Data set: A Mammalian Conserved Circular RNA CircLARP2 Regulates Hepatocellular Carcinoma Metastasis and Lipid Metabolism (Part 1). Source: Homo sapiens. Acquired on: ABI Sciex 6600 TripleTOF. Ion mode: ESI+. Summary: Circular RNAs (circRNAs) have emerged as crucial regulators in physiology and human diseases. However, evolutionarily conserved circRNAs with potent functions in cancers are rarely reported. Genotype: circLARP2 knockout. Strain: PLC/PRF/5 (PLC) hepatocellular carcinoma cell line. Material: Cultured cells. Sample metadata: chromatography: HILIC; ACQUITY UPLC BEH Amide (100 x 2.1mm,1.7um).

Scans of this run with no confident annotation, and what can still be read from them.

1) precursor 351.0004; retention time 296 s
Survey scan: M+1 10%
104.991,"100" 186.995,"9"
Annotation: Probably not a sample metabolite as such: salt cluster ion, C8H12O8Na5+. Confidence 0.93.

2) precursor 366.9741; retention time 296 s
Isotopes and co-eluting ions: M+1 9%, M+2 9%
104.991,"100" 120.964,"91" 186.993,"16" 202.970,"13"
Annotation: Probably not a sample metabolite as such: salt cluster ion, C6H12O10PNa4+. Confidence 0.93.

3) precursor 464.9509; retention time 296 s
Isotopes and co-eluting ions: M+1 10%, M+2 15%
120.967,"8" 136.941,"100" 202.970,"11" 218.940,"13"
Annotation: Reads as inorganic or metal-containing ion. Confidence 0.80.

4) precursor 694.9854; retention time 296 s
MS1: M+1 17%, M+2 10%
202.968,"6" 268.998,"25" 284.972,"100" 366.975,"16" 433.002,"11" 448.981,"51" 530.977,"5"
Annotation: Reads as inorganic or metal-containing ion. Confidence 0.80.

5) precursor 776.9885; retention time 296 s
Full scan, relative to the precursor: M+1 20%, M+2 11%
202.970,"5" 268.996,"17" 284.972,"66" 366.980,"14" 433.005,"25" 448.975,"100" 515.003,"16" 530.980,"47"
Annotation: Probably not a sample metabolite as such: salt cluster ion, C18H27O18Na9K+. Confidence 0.59.

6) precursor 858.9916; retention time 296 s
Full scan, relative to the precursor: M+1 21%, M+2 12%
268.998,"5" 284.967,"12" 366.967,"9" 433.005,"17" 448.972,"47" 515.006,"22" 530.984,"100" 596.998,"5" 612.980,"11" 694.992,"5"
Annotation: Probably not a sample metabolite as such: salt cluster ion, C18H30O22PNa10+. Confidence 0.90.

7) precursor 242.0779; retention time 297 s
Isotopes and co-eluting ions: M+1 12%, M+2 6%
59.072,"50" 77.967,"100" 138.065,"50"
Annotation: Ion formula C9H17KNO4+; adduct and structure open. Another ion of the same compound would help confirm this.

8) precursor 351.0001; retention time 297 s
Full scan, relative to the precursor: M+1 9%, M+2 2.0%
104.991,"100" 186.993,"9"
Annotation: Probably not a sample metabolite as such: salt cluster ion, C8H12O8Na5+. Confidence 0.93.

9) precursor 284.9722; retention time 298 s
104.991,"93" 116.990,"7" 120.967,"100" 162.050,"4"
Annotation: Probably not a sample metabolite as such: salt cluster ion, C6H9O6Na3K+. Confidence 0.96.

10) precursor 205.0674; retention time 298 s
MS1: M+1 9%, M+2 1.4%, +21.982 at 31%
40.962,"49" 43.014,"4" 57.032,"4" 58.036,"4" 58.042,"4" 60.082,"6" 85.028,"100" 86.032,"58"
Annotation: Likely Mannitol, OCC(O)C(O)C(O)C(O)CO or a close isomer (C6H14O6, [M+Na]+).

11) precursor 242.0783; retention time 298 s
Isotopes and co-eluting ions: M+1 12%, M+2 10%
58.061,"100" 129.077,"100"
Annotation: Ion formula C9H17KNO4+; adduct and structure open. Another ion of the same compound would help confirm this. Confidence 0.98.

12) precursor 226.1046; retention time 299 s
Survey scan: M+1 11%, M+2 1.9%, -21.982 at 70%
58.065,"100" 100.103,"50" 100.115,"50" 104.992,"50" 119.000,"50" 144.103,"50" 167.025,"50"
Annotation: Ion formula C9H17NNaO4+; adduct and structure open. Another ion of the same compound would help confirm this.

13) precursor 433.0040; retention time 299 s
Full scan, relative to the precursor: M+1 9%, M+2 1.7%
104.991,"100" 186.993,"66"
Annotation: Probably not a sample metabolite as such: salt cluster ion, C10H15O10Na6+. Confidence 0.87.

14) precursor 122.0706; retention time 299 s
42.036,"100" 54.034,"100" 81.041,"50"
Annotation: Ion formula C6H8N3+; adduct and structure open. This scan alone may not settle the call. Some main peaks are unassigned, so the spectrum may be mixed.

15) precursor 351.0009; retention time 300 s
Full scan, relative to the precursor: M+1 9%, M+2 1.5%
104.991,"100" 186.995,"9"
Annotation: Probably not a sample metabolite as such: salt cluster ion, C8H12O8Na5+. Confidence 0.93.
